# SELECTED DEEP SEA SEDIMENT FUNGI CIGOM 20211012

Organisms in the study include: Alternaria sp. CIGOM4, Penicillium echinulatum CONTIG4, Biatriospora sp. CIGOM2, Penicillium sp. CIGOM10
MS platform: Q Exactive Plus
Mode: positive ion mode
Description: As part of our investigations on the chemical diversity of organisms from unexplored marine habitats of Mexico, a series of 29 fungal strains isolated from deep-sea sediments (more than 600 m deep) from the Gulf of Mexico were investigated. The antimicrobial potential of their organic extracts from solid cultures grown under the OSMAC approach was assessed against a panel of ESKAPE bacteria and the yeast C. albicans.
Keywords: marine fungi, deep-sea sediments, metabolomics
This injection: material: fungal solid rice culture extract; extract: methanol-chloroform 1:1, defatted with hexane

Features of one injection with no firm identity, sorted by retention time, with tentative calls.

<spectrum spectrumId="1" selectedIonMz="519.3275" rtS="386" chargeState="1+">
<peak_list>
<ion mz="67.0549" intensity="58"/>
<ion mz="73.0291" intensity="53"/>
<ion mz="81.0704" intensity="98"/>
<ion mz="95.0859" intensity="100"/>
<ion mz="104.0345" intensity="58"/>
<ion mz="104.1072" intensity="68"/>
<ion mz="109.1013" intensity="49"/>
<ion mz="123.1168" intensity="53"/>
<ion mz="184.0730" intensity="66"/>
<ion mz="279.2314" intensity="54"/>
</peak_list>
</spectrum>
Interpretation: Small ions: 123.1168 C9H15+, 109.1013 C8H13+, 104.1072 C5H14NO+, 104.0345 C3H6NO3+, 95.0859 C7H11+, 81.0704 C6H9+. Possible markers: 104.1072 (choline). Ranked ion formulas (unconfirmed): C25H47N2O9+ (68% of fragment height). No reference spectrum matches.

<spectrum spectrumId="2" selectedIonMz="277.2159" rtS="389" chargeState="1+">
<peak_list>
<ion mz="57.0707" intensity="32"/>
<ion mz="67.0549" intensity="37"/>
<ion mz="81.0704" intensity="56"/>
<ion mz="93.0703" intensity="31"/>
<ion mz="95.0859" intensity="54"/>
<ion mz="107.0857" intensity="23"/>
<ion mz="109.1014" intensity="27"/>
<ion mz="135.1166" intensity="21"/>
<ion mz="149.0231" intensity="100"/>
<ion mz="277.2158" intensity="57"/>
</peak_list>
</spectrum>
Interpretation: The ion is C18H29O2+. Class: Fatty Acyls.
Peak assignments: 277.2158 precursor | 109.1014 C8H13+ | 107.0857 C8H11+ | 95.0859 C7H11+ | 93.0703 C7H9+ | 81.0704 C6H9+ | 67.0549 C5H7+ | 57.0707 C4H9+

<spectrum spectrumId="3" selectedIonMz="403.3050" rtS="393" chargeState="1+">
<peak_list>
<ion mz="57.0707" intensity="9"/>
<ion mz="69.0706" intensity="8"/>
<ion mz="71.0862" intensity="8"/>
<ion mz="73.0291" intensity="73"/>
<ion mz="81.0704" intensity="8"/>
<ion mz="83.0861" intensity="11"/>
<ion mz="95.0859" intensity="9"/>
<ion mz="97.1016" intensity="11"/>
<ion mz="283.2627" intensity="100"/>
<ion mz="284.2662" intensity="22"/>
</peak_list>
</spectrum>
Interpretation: Likely formula C22H42O6 ([M+H]+, ion C22H43O6+).
Peak assignments: 283.2627 C18H35O2+ | 97.1016 C7H13+ | 95.0859 C7H11+ | 83.0861 C6H11+ | 81.0704 C6H9+ | 73.0291 C3H5O2+ | 71.0862 C5H11+ | 69.0706 C5H9+ | 57.0707 C4H9+
Candidates for C22H42O6 [M+H]+, with the chance of each: 2-[2-(2-hexadecanoyloxyethoxy)ethoxy]acetic acid, CCCCCCCCCCCCCCCC(=O)OCCOCCOCC(=O)O, p=0.18 | Span 40, CCCCCCCCCCCCCCCC(=O)OCC(O)C1OCC(O)C1O, p=0.12 | none of these, p=0.70
